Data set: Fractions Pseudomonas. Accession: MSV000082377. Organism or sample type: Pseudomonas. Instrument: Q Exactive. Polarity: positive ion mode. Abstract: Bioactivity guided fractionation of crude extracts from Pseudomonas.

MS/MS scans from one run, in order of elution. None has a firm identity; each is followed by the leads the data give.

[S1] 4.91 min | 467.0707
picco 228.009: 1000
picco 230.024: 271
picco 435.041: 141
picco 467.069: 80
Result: Ion formula probably C21H20N2NaO5S2+. This ion alone may not settle the call. Estimated probability 0.83.
Assigned peaks: 467.069: precursor | 228.009: C10H7NNaO2S+

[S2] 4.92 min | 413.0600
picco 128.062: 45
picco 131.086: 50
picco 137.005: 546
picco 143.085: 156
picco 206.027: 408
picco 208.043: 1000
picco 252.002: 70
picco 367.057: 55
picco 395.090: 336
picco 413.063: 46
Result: Reads as iron adduct ion (FeC12H23NO11+). Estimated probability 0.50.

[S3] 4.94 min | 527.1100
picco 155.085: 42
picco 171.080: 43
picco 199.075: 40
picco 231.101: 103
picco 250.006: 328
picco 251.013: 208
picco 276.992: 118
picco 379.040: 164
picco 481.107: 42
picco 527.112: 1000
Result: By mass alone: 155.085 C12H11+. Formula candidates: C25H23N2O9S+ (100% of fragment height). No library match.

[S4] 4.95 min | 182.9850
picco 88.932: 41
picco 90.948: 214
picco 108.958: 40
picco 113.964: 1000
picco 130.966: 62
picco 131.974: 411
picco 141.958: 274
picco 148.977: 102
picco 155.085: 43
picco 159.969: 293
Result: Reads as iron adduct ion (FeC5H7N2O2+). Estimated probability 0.91.

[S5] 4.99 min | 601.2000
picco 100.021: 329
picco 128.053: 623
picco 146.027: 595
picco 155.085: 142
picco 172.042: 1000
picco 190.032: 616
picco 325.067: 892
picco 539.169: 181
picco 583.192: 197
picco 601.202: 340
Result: Ion formula probably C30H37N2O7S2+. Estimated probability 0.66.
Assigned peaks: 601.202: precursor | 583.192: C30H35N2O6S2+ (loss of H2O) | 539.169: C28H31N2O5S2+ (loss of C2H6O2) | 190.032: C10H8NOS+ | 172.042: C7H10NO2S+ | 155.085: C12H11+ | 146.027: C5H8NO2S+ | 128.053: C6H10NS+ | 100.021: C4H6NS+

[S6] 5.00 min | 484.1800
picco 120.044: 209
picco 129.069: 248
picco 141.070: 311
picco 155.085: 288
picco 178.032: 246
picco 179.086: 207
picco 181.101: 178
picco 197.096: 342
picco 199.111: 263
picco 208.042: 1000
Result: Ion formula probably C26H30NO6S+. Estimated probability 0.56.
Assigned peaks: 208.042: C10H10NO2S+ | 199.111: C14H15O+ | 197.096: C14H13O+ | 181.101: C14H13+ | 179.086: C14H11+ | 178.032: C9H8NOS+ | 155.085: C12H11+ | 141.070: C11H9+ | 129.069: C10H9+ | 120.044: C7H6NO+

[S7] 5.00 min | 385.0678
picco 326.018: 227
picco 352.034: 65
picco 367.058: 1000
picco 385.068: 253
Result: Losses from the precursor: H2O to 367.058. Formula candidates: C17H18ClO8+ (95% of fragment height); C18H18KO7+ (95% of fragment height). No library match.

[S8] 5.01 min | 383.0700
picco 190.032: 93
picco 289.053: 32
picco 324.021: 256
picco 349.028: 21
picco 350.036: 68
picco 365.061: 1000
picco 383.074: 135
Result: Losses from the precursor: H2O to 365.061. Formula candidates: C21H17Cl2N2O+ (95% of fragment height); C13H16N2NaO10+ (95% of fragment height). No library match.

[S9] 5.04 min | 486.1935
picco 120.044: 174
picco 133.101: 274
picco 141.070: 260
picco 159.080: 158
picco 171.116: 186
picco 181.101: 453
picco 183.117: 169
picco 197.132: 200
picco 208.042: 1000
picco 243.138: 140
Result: By mass alone: 171.116 C13H15+, 141.070 C11H9+, 133.101 C10H13+. Formula candidates: C26H32NO6S+ (100% of fragment height); C20H33NNaO11+ (100% of fragment height). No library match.

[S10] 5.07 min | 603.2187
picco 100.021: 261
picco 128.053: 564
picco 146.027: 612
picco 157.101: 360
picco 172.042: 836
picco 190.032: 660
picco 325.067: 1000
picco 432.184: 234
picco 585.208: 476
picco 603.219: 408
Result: Losses from the precursor: H2O to 585.208. By mass alone: 157.101 C12H13+. No formula scored well. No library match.

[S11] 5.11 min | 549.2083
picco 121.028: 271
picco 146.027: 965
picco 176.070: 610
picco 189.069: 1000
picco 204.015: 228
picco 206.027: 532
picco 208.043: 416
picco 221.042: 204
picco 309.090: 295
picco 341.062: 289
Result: Formula candidates: C27H37N2O6S2+ (100% of fragment height). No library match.

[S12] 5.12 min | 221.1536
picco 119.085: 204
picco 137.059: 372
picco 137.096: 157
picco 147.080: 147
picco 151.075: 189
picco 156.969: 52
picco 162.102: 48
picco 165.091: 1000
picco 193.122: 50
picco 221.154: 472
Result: Tentatively 2,6-Di-tert-butyl-1,4-benzoquinone, CC(C)(C)C1=CC(=O)C=C(C(C)(C)C)C1=O (C14H20O2, [M+H]+). Estimated probability 0.63.
Possible structures for C14H20O2 [M+H]+ (probability): 2,6-Di-tert-butyl-1,4-benzoquinone, CC(C)(C)C1=CC(=O)C=C(C(C)(C)C)C1=O (63%) | CC(C)(C)C1=CC(=O)C(C(C)(C)C)=CC1=O (7%) | 2,2,5,7,8-Pentamethyl-6-chromanol, Cc1c(C)c2c(c(C)c1O)CCC(C)(C)O2 (6%) | 2,6-di(butan-2-yl)cyclohexa-2,5-diene-1,4-dione, CCC(C)C1=CC(=O)C=C(C(C)CC)C1=O (4%) | none of these (20%)
Assigned peaks: 221.154: precursor | 193.122: C12H17O2+ (loss of C2H4) | 165.091: C10H13O2+ (loss of C4H8) | 151.075: C9H11O2+ (loss of C5H10) | 147.080: C10H11O+ (loss of C4H10O) | 137.096: C9H13O+ (loss of C5H8O) | 137.059: C8H9O2+ (loss of C6H12) | 119.085: C9H11+

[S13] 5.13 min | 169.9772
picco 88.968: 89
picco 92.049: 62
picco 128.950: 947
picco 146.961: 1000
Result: Reads as inorganic or metal-containing ion. Estimated probability 0.80.

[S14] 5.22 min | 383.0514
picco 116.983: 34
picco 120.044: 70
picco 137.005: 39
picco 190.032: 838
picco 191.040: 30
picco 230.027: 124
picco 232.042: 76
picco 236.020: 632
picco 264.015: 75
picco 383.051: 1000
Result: Likely formula C19H14N2O3S2 ([M+H]+, ion C19H15N2O3S2+). Estimated probability 0.87.
Possible structures for C19H14N2O3S2 [M+H]+ (probability): O=C1N=C(c2ccccc2O)SC1Cc1csc(-c2ccccc2O)n1 (in silico) (8%) | O=C1N=C(c2ccc(O)cc2)SC1Cc1csc(-c2ccc(O)cc2)n1 (in silico) (3%) | none of these (89%)
Assigned peaks: 383.051: precursor | 264.015: C12H10NO2S2+ | 236.020: C11H10NOS2+ | 232.042: C12H10NO2S+ | 230.027: C12H8NO2S+ | 190.032: C10H8NOS+ | 137.005: C7H5OS+ | 120.044: C7H6NO+ | 116.983: C4H5S2+

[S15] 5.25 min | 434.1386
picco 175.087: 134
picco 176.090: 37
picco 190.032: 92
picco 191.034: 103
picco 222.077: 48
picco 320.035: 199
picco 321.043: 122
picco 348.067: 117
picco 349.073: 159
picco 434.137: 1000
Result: Formula candidates: C20H24N3O6S+ (86% of fragment height). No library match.
